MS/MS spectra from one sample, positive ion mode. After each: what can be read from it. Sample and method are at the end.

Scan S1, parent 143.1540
70.0131 = 102
72.0813 = 403 [C4H10N+ loss of C4H9N]
79.0183 = 344
84.9601 = 435
85.0764 = 79 [C4H9N2+ loss of C4H10]
88.0235 = 154
98.0967 = 71 [C6H12N+ loss of C2H7N]
100.1123 = 999 [C6H14N+ loss of C2H5N]
103.9557 = 126
114.1152 = 769
120.0236 = 174
121.9661 = 459
122.0191 = 69
143.1540 = 118 [C8H19N2+ precursor]
Ion C8H19N2+, likely [M+H]+ of C8H18N2; structure open. Retention 251 s.

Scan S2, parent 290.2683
56.0502 = 59 [C3H6N+]
57.0706 = 34 [C4H9+]
58.0658 = 37 [C3H8N+]
71.0862 = 17 [C5H11+]
74.0606 = 63 [C3H8NO+]
88.0761 = 51 [C4H10NO+]
90.9770 = 22
118.0862 = 31 [C5H12NO2+]
122.0811 = 70 [C4H12NO3+]
164.9204 = 12
242.2473 = 350 [C15H32NO+ loss of CH4O2]
243.2506 = 51
272.2580 = 22 [C16H34NO2+ loss of H2O]
290.2682 = 999 [C16H36NO3+ precursor]
Ion C16H36NO3+, likely [M+H]+ of C16H35NO3; structure open. Likely class: Organonitrogen compounds. Retention 258 s.
Ranked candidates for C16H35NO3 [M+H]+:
  N,N-bis(2-hydroxyethyl)dodecan-1-amine oxide, CCCCCCCCCCCC[N+]([O-])(CCO)CCO (0.49)
  none of these (0.51)

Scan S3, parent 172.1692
67.0548 = 419 [C5H7+]
72.0813 = 82 [C4H10N+]
86.0968 = 149 [C5H12N+ loss of C5H10O]
88.0761 = 196 [C4H10NO+ loss of C6H12]
100.1123 = 999 [C6H14N+ loss of C4H8O]
101.1157 = 95
102.0915 = 124 [C5H12NO+ loss of C5H10]
109.1013 = 754 [C8H13+ loss of C2H9NO]
128.1433 = 143 [C8H18N+ loss of C2H4O]
142.1462 = 207
148.9768 = 70
150.0139 = 81
155.1064 = 146
172.1692 = 841 [C10H22NO+ precursor]
Ion C10H22NO+, likely [M+H]+ of C10H21NO; structure open. Retention 267 s.

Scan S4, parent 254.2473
55.0549 = 126 [C4H7+]
57.0706 = 297 [C4H9+]
60.0451 = 251 [C2H6NO+]
69.0705 = 531 [C5H9+]
80.9483 = 144
83.0860 = 224 [C6H11+]
97.1015 = 183 [C7H13+]
111.1170 = 167 [C8H15+]
121.1012 = 243 [C9H13+]
128.9536 = 151
137.0959 = 501 [C9H13O+]
159.1165 = 150
212.2370 = 408 [C14H30N+ loss of C2H2O]
254.2474 = 999 [C16H32NO+ precursor]
Ion C16H32NO+, likely [M+H]+ of C16H31NO; structure open. Retention 264 s.
Ranked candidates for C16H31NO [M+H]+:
  N-[(E)-tetradec-2-enyl]acetamide, CCCCCCCCCCCC=CCNC(C)=O (0.22)
  none of these (0.78)

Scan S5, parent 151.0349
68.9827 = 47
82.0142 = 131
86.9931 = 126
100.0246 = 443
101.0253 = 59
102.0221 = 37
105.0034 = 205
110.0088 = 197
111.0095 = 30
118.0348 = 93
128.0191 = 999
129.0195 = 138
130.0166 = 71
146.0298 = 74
Likely magnesium adduct ion: MgC5H7N2O2+. Retention 275 s.

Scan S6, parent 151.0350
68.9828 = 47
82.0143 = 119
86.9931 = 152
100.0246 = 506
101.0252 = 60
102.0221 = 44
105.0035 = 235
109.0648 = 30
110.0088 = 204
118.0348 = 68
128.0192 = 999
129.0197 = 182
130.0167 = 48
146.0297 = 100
Likely magnesium adduct ion: MgC5H7N2O2+. Retention 253 s.

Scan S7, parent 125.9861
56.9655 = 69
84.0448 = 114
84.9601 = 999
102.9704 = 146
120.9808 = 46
Likely calcium adduct ion: CaC3H4NO2+. Retention 251 s.

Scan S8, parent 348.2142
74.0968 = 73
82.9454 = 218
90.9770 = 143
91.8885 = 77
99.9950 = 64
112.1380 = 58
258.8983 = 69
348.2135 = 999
Tentative composition C18H31NNaO4+. This scan alone may not settle the call. Retention 253 s.

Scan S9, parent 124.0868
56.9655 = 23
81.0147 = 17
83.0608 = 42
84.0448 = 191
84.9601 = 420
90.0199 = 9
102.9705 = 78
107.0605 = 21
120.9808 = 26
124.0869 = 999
Tentative composition C6H10N3+. This spectrum alone may not be enough to confirm it. Retention 274 s.

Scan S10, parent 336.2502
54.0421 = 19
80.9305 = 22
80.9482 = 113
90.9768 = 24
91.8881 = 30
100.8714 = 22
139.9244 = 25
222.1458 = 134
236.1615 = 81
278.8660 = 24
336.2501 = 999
Tentative composition C18H35NNaO3+. This scan alone may not settle the call. Retention 272 s.

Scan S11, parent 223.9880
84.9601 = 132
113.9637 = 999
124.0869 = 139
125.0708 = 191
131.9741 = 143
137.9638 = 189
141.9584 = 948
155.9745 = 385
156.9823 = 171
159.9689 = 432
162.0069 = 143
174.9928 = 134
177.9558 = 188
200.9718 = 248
Reads as inorganic or metal-containing ion. Retention 273 s.

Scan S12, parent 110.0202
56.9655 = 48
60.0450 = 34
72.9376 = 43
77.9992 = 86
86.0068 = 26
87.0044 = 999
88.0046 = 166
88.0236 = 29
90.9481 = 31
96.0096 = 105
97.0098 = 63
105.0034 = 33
Likely magnesium adduct ion: MgC2H4N3O+. This scan alone may not settle the call. Retention 268 s.

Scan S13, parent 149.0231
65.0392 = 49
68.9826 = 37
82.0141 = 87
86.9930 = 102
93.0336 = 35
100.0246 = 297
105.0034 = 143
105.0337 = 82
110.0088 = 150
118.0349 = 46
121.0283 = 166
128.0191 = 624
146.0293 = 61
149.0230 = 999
Ion formula C8H5O3+; adduct and structure open. May be an in-source fragment. Retention 265 s.

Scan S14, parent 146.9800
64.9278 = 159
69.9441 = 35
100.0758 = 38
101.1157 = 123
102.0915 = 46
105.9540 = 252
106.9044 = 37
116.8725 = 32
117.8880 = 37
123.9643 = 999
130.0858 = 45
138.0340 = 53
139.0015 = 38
Reads as inorganic or metal-containing ion. Retention 257 s.

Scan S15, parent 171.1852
67.0548 = 306 [C5H7+]
72.0813 = 90 [C4H10N+ loss of C6H13N]
86.0968 = 92 [C5H12N+ loss of C5H11N]
89.0713 = 52
100.1123 = 999 [C6H14N+ loss of C4H9N]
101.1156 = 67
109.1013 = 569
113.1074 = 82 [C6H13N2+ loss of C4H10]
128.1432 = 83 [C8H18N+ loss of C2H5N]
130.9664 = 55
142.1462 = 283
148.9766 = 62
155.1063 = 98
171.1852 = 105 [C10H23N2+ precursor]
Ion C10H23N2+, likely [M+H]+ of C10H22N2; structure open. Retention 264 s.

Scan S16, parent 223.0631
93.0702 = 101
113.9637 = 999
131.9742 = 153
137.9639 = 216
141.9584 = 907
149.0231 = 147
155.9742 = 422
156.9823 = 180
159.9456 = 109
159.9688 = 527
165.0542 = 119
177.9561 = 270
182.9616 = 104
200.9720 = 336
Reads as inorganic or metal-containing ion. Retention 250 s.

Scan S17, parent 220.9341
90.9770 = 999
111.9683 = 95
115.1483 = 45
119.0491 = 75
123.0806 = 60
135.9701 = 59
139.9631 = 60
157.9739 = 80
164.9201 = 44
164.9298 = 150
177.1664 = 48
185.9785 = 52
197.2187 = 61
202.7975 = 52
Reads as inorganic or metal-containing ion. Retention 256 s.

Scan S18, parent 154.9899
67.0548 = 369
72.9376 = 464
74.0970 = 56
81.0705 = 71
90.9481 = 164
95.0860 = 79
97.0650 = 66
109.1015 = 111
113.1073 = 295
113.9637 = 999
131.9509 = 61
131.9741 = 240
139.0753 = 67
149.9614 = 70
Likely iron adduct ion: FeC4H7N2O+. Retention 275 s.

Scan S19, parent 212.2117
70.0657 = 157 [C4H8N+]
72.0813 = 306 [C4H10N+]
81.0704 = 148 [C6H9+]
82.9453 = 259
88.0760 = 477
96.0811 = 186 [C6H10N+]
100.1123 = 490 [C6H14N+]
126.1276 = 215 [C8H16N+ loss of C4H10N2]
141.1381 = 301 [C8H17N2+ loss of C4H9N]
167.1539 = 156 [C10H19N2+ loss of C2H7N]
169.1695 = 194 [C10H21N2+ loss of C2H5N]
172.1692 = 999
194.1146 = 150
212.2118 = 402 [C12H26N3+ precursor]
Ion formula C12H26N3+; adduct and structure open. Another ion of the same compound would help confirm this. Retention 266 s.

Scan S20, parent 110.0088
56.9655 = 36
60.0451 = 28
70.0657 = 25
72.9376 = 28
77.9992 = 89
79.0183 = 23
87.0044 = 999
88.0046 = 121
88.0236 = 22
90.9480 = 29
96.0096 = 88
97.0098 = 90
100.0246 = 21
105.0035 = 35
Likely magnesium adduct ion: MgC3H4NO2+. Retention 254 s.

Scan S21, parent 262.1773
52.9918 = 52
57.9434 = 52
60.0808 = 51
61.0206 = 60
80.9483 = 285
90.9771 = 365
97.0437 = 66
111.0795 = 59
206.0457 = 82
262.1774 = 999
Reads as inorganic or metal-containing ion. This scan alone may not settle the call. Retention 254 s.

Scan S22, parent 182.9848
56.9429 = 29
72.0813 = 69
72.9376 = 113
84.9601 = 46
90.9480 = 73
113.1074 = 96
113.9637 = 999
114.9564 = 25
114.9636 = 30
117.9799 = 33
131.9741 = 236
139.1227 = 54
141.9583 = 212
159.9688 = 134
Reads as inorganic or metal-containing ion. Retention 263 s.

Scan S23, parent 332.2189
57.0622 = 44
67.0549 = 60 [C5H7+]
83.0860 = 45 [C6H11+]
87.9693 = 47
95.0859 = 67 [C7H11+]
109.1012 = 93 [C8H13+]
113.9933 = 46
128.9534 = 165
149.0595 = 158 [C9H9O2+]
194.1150 = 80 [C9H17NNaO2+]
234.1459 = 160 [C12H21NNaO2+ loss of C6H10O]
253.1465 = 47
273.7415 = 50
332.2186 = 999 [C18H31NNaO3+ precursor]
Tentative composition C18H31NNaO3+. This scan alone may not settle the call. Retention 270 s.

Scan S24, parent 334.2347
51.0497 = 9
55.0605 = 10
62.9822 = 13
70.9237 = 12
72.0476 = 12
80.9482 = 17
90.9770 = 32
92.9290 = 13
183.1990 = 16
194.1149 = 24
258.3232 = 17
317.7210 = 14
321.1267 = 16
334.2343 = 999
Tentative composition C18H33NNaO3+. This scan alone may not settle the call. Retention 262 s.

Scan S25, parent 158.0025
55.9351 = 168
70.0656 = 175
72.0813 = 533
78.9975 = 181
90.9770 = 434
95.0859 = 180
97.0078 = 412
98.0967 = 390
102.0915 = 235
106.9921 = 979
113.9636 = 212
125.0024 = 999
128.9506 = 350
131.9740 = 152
Unassigned. Retention 265 s.

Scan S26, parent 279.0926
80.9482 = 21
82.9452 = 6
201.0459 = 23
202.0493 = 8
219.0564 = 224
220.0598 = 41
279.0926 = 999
Tentative composition C18H16OP+. Retention 251 s.

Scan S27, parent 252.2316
55.0550 = 259 [C4H7+]
57.0706 = 226 [C4H9+]
67.0548 = 437 [C5H7+]
69.0705 = 536 [C5H9+]
81.0703 = 777 [C6H9+]
83.0859 = 418 [C6H11+]
95.0858 = 999 [C7H11+]
97.1014 = 225 [C7H13+]
109.1012 = 495 [C8H13+]
121.1011 = 289 [C9H13+]
123.1168 = 260 [C9H15+]
133.1012 = 344 [C10H13+]
217.1949 = 396 [C16H25+ loss of H2O + NH3]
252.2316 = 310 [C16H30NO+ precursor]
Tentatively the lipid FA 16:2 amide (C16H29NO, [M+H]+). Retention 273 s.

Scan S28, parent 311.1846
57.0705 = 127 [C4H9+]
81.0703 = 56 [C6H9+]
90.9770 = 65
133.1010 = 60 [C10H13+]
153.0543 = 91 [C8H9O3+]
191.1068 = 53 [C12H15O2+]
209.1168 = 999 [C12H17O3+]
210.1203 = 161
237.1115 = 832 [C13H17O4+ loss of C4H10O]
238.1150 = 125
255.1220 = 115 [C13H19O5+ loss of C4H8]
277.2156 = 72
293.1739 = 57 [C17H25O4+ loss of H2O]
311.1843 = 73 [C17H27O5+ precursor]
Ion C17H27O5+, likely [M+H]+ of C17H26O5; structure open. Retention 272 s.

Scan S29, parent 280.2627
55.0549 = 325 [C4H7+]
57.0705 = 378 [C4H9+]
67.0548 = 495 [C5H7+]
69.0704 = 766 [C5H9+]
81.0703 = 936 [C6H9+]
83.0859 = 674 [C6H11+]
95.0858 = 999 [C7H11+]
97.1015 = 476 [C7H13+]
109.1013 = 718 [C8H13+]
121.1009 = 304 [C9H13+]
123.1168 = 314 [C9H15+]
245.2258 = 531 [C18H29+ loss of H2O + NH3]
263.2365 = 458 [C18H31O+ loss of NH3]
280.2627 = 444 [C18H34NO+ precursor]
Tentatively the lipid FA 18:2 amide (C18H33NO, [M+H]+). Retention 274 s.

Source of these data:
MS platform: Q Exactive
Study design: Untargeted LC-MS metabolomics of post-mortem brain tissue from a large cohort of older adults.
Sample: run type: blank
Data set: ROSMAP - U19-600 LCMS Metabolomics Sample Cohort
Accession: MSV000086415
